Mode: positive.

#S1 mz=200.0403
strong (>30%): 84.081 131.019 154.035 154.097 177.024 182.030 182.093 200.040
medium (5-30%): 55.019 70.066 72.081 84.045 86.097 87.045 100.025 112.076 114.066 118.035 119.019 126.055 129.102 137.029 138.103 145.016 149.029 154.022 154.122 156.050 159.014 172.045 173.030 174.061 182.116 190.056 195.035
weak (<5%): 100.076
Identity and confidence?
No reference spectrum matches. No formula scored well. Neutral losses: H2O to 182.030, CO to 172.045, CO2 to 156.050, CH2O2 to 154.035. Elutes at 0.3 min.

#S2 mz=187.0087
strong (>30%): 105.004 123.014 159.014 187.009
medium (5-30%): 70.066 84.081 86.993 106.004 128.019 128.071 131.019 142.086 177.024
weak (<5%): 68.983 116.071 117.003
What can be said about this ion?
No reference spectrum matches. No formula scored well. Neutral losses: CO to 159.014. Elutes at 0.4 min.

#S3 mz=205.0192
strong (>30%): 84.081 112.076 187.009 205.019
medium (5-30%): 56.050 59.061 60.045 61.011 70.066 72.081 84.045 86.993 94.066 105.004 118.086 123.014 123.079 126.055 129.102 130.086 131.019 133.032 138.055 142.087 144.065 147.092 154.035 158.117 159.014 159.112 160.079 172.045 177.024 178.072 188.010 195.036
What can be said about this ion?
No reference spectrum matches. Formula candidates: C6H10N2O2PS+ (50% of fragment height). Neutral losses: H2O to 187.009, CO to 177.024, CH2O2 to 159.014. Elutes at 0.4 min.

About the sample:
Source: Rattus norvegicus
Instrument: Q Exactive
Extract: methanol-water methanol-water (1:1)
Material: feces
Time: time point 1
Method: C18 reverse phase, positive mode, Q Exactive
Strain: Sprague Dawley
Treatment: prebiotic diet (GOS and polydextrose)
Latitude and longitude as deposited: 42.06 N, 87.67 W
Data set: ONR Primary - Stool and Plasma
Keywords: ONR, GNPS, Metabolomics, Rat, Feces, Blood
